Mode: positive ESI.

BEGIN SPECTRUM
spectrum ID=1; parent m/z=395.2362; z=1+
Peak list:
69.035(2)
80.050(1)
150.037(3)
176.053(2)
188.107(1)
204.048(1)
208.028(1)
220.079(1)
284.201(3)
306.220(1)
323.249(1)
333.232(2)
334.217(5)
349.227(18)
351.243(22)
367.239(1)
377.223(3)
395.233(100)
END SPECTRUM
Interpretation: Tentative composition C24H31N2O3+. Elutes at 2242 s.
Peak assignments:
- 69.035 C4H5O+
- 284.201 C19H26NO+
- 323.249 C22H31N2+ (loss of C2O3)
- 333.232 C23H29N2+ (loss of CH2O3)
- 334.217 C23H28NO+ (loss of CH3NO2)
- 349.227 C23H29N2O+ (loss of CH2O2)
- 351.243 C23H31N2O+ (loss of CO2)
- 367.239 C23H31N2O2+ (loss of CO)
- 377.223 C24H29N2O2+ (loss of H2O)
- 395.233 precursor

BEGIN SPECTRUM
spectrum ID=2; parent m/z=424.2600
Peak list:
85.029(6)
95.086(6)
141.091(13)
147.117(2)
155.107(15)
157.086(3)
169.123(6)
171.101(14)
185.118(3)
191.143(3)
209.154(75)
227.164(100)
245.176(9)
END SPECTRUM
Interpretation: Small ions: 169.123 C10H17O2+, 95.086 C7H11+, 85.029 C4H5O2+. No formula scored well. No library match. Elutes at 2250 s.

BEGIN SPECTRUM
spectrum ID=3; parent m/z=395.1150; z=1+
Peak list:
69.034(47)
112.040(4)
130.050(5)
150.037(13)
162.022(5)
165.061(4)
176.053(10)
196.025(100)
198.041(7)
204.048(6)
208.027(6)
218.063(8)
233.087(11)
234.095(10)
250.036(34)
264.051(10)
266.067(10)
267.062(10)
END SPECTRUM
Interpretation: Small ions: 69.034 C4H5O+. Candidate ion formulas, none certain: C14H23N2O9S+ (score 0.11, explains 100%). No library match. Elutes at 2273 s.

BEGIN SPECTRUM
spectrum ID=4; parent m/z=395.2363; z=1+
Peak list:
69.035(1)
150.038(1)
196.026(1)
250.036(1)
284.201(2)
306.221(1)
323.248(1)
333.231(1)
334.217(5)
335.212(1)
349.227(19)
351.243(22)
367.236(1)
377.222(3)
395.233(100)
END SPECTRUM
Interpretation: Tentative composition C24H31N2O3+. Elutes at 2251 s.
Peak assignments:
- 284.201 C19H26NO+
- 334.217 C23H28NO+ (loss of CH3NO2)
- 349.227 C23H29N2O+ (loss of CH2O2)
- 351.243 C23H31N2O+ (loss of CO2)
- 377.222 C24H29N2O2+ (loss of H2O)
- 395.233 precursor

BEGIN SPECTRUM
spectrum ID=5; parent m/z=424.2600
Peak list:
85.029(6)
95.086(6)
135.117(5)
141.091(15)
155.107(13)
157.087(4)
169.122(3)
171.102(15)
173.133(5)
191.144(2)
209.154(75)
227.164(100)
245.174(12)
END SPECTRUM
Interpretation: Small ions: 135.117 C10H15+, 95.086 C7H11+, 85.029 C4H5O2+. No formula scored well. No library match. Elutes at 2249 s.

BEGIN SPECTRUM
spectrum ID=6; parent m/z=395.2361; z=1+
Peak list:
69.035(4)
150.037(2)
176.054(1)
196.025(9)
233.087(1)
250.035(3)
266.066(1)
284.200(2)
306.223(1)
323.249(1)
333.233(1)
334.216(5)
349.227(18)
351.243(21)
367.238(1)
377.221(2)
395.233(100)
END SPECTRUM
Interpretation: Tentative composition C24H31N2O3+. Elutes at 2255 s.
Peak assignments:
- 69.035 C4H5O+
- 284.200 C19H26NO+
- 306.223 C22H28N+ (loss of C2H3NO3)
- 323.249 C22H31N2+ (loss of C2O3)
- 333.233 C23H29N2+ (loss of CH2O3)
- 334.216 C23H28NO+ (loss of CH3NO2)
- 349.227 C23H29N2O+ (loss of CH2O2)
- 351.243 C23H31N2O+ (loss of CO2)
- 367.238 C23H31N2O2+ (loss of CO)
- 395.233 precursor

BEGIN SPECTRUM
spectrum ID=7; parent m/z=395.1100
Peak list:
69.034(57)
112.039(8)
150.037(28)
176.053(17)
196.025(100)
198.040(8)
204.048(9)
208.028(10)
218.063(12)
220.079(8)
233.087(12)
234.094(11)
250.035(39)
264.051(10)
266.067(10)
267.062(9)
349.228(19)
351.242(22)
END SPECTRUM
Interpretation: Tentative composition C18H23N2O4S2+. This scan alone may not settle the call. Elutes at 2259 s.
Peak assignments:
- 69.034 C4H5O+
- 112.039 C5H6NO2+
- 150.037 C8H8NS+
- 176.053 C10H10NS+
- 196.025 C9H10NS2+
- 198.040 C9H12NS2+
- 204.048 C11H10NOS+
- 218.063 C12H12NOS+
- 220.079 C12H14NOS+
- 233.087 C13H15NOS+•
- 234.094 C13H16NOS+
- 250.035 C12H12NOS2+
- 264.051 C13H14NOS2+
- 266.067 C13H16NOS2+
- 267.062 C12H15N2OS2+

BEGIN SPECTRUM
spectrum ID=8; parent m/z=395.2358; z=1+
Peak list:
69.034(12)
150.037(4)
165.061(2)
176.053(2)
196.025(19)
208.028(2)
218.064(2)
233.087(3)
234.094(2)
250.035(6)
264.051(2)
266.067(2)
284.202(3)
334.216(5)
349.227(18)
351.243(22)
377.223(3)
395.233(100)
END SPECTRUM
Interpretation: Composition C24H31N2O3+; not identified further. This scan alone may not settle the call. Elutes at 2257 s.
Peak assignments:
- 69.034 C4H5O+
- 284.202 C19H26NO+
- 334.216 C23H28NO+ (loss of CH3NO2)
- 349.227 C23H29N2O+ (loss of CH2O2)
- 351.243 C23H31N2O+ (loss of CO2)
- 377.223 C24H29N2O2+ (loss of H2O)
- 395.233 precursor

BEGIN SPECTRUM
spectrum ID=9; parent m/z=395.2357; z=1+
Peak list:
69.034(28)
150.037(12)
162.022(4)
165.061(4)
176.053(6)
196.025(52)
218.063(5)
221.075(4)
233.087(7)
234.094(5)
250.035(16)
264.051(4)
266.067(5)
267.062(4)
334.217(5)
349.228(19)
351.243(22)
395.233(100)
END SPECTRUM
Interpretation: Composition C24H31N2O3+; not identified further. This scan alone may not settle the call. Elutes at 2258 s.

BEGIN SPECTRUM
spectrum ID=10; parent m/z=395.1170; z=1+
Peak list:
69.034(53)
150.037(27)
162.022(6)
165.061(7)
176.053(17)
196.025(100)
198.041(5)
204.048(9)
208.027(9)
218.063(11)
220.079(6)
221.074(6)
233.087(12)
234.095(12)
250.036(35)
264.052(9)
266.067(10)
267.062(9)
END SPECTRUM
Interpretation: Small ions: 69.034 C4H5O+. No formula scored well. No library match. Elutes at 2266 s.

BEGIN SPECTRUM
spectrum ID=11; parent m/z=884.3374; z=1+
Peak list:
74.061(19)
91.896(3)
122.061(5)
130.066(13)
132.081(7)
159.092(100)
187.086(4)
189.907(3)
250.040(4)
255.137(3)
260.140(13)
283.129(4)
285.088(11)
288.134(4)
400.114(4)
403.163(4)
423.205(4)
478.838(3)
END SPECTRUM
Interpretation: Small ions: 159.092 C10H11N2+, 132.081 C9H10N+, 130.066 C9H8N+, 74.061 C3H8NO+. No formula scored well. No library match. Elutes at 2257 s.

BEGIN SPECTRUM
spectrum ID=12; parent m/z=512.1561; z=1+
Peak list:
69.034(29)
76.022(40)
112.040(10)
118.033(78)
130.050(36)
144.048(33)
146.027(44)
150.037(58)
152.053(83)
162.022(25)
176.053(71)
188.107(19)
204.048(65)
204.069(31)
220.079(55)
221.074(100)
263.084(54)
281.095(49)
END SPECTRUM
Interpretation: Tentative composition C22H30N3O7S2+. Elutes at 2272 s.
Peak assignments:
- 69.034 C4H5O+
- 76.022 C2H6NS+
- 112.040 C5H6NO2+
- 118.033 C4H8NOS+
- 130.050 C5H8NO3+
- 144.048 C6H10NOS+
- 146.027 C5H8NO2S+
- 150.037 C8H8NS+
- 152.053 C8H10NS+
- 162.022 C5H8NO3S+
- 176.053 C10H10NS+
- 188.107 C12H14NO+
- 204.048 C11H10NOS+
- 204.069 C8H14NO3S+
- 220.079 C12H14NOS+
- 221.074 C11H13N2OS+
- 263.084 C13H15N2O2S+

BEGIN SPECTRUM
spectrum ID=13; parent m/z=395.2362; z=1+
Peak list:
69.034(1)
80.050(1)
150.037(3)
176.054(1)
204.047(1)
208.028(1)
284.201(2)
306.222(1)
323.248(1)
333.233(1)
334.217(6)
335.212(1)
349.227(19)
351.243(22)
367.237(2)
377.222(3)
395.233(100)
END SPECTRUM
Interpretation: Tentative composition C24H31N2O3+. Elutes at 2245 s.
Peak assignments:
- 69.034 C4H5O+
- 284.201 C19H26NO+
- 323.248 C22H31N2+ (loss of C2O3)
- 333.233 C23H29N2+ (loss of CH2O3)
- 334.217 C23H28NO+ (loss of CH3NO2)
- 349.227 C23H29N2O+ (loss of CH2O2)
- 351.243 C23H31N2O+ (loss of CO2)
- 367.237 C23H31N2O2+ (loss of CO)
- 377.222 C24H29N2O2+ (loss of H2O)
- 395.233 precursor

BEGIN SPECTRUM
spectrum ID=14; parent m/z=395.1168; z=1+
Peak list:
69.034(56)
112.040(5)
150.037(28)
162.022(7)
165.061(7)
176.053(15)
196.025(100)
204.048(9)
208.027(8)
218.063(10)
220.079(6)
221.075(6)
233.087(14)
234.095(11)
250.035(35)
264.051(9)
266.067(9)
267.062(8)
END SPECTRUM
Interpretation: Small ions: 112.040 C5H6NO2+, 69.034 C4H5O+. No formula scored well. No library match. Elutes at 2267 s.

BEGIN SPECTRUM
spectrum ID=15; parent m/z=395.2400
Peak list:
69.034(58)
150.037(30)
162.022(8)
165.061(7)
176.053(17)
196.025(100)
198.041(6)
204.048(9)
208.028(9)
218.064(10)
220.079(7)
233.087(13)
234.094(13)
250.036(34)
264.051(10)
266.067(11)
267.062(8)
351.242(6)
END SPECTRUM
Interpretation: Small ions: 69.034 C4H5O+. No formula scored well. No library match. Elutes at 2262 s.

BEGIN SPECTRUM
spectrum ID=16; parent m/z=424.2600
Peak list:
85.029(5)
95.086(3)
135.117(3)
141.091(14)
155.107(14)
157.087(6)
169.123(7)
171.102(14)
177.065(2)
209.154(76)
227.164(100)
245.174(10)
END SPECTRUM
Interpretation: Small ions: 157.087 C8H13O3+, 85.029 C4H5O2+. No formula scored well. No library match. Elutes at 2243 s.

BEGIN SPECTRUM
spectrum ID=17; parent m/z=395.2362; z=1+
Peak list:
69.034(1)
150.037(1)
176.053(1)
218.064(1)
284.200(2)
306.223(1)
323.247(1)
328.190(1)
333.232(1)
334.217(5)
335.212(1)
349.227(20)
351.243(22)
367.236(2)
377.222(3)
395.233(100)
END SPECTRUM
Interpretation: Tentative composition C24H31N2O3+. Elutes at 2248 s.
Peak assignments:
- 284.200 C19H26NO+
- 333.232 C23H29N2+ (loss of CH2O3)
- 334.217 C23H28NO+ (loss of CH3NO2)
- 349.227 C23H29N2O+ (loss of CH2O2)
- 351.243 C23H31N2O+ (loss of CO2)
- 377.222 C24H29N2O2+ (loss of H2O)
- 395.233 precursor

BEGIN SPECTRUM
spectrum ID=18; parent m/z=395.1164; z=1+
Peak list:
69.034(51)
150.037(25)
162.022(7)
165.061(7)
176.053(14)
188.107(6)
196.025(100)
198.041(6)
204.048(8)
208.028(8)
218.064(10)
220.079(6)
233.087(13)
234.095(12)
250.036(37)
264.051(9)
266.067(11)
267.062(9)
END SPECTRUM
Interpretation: Small ions: 69.034 C4H5O+. No formula scored well. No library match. Elutes at 2268 s.

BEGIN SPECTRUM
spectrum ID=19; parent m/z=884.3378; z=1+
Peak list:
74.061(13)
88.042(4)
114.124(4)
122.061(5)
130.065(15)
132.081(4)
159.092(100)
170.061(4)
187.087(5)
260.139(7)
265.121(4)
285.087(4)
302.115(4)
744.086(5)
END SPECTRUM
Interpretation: Small ions: 159.092 C10H11N2+, 130.065 C9H8N+, 122.061 C7H8NO+. No formula scored well. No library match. Elutes at 2259 s.

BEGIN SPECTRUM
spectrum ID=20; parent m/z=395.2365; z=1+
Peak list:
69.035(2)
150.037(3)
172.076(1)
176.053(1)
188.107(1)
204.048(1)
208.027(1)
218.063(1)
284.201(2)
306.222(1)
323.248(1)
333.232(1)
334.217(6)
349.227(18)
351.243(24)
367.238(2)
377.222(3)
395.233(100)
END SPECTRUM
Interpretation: Tentative composition C24H31N2O3+. Elutes at 2238 s.
Peak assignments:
- 69.035 C4H5O+
- 284.201 C19H26NO+
- 306.222 C22H28N+ (loss of C2H3NO3)
- 323.248 C22H31N2+ (loss of C2O3)
- 333.232 C23H29N2+ (loss of CH2O3)
- 334.217 C23H28NO+ (loss of CH3NO2)
- 349.227 C23H29N2O+ (loss of CH2O2)
- 351.243 C23H31N2O+ (loss of CO2)
- 367.238 C23H31N2O2+ (loss of CO)
- 377.222 C24H29N2O2+ (loss of H2O)
- 395.233 precursor

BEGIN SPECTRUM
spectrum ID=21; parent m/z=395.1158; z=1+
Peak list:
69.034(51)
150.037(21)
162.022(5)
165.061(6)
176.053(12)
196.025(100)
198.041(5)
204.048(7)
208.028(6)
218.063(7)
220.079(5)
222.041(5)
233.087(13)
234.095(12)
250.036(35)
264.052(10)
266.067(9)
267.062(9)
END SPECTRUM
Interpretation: Small ions: 69.034 C4H5O+. No formula scored well. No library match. Elutes at 2271 s.

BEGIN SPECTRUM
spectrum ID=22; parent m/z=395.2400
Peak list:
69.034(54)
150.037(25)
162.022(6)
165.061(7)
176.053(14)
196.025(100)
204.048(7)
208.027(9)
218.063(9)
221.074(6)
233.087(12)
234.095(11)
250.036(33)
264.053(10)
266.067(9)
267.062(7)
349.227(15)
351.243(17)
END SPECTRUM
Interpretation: Small ions: 69.034 C4H5O+. No formula scored well. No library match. Elutes at 2260 s.

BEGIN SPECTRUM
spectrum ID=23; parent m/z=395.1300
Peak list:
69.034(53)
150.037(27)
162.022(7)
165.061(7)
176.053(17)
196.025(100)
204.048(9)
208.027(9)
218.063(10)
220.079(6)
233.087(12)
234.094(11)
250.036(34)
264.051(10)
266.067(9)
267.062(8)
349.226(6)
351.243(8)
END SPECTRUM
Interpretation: Small ions: 69.034 C4H5O+. Candidate ion formulas, none certain: C18H23N2O6S+ (score 0.14, explains 93%). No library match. Elutes at 2261 s.

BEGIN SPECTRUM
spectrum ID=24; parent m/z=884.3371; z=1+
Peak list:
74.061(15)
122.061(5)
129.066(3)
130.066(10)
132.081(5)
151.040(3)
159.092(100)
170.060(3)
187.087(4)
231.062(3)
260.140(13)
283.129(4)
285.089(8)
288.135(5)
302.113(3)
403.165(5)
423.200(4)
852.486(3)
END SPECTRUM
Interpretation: Small ions: 159.092 C10H11N2+, 130.066 C9H8N+. No formula scored well. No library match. Elutes at 2254 s.

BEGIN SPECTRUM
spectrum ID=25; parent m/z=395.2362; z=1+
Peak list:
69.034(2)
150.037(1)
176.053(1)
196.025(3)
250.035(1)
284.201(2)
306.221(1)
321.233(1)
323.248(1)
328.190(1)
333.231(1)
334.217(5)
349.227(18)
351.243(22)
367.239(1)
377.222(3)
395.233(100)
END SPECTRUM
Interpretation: Tentative composition C24H31N2O3+. Elutes at 2254 s.
Peak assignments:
- 69.034 C4H5O+
- 284.201 C19H26NO+
- 323.248 C22H31N2+ (loss of C2O3)
- 334.217 C23H28NO+ (loss of CH3NO2)
- 349.227 C23H29N2O+ (loss of CH2O2)
- 351.243 C23H31N2O+ (loss of CO2)
- 367.239 C23H31N2O2+ (loss of CO)
- 377.222 C24H29N2O2+ (loss of H2O)
- 395.233 precursor

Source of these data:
Sample origin: Streptomyces coelicolor
MS platform: Diones UltiMate 3000
Preparation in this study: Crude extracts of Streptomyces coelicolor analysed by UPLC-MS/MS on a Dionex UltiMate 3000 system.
Study: Streptomyces data August 2019
Keywords: Streptomyces
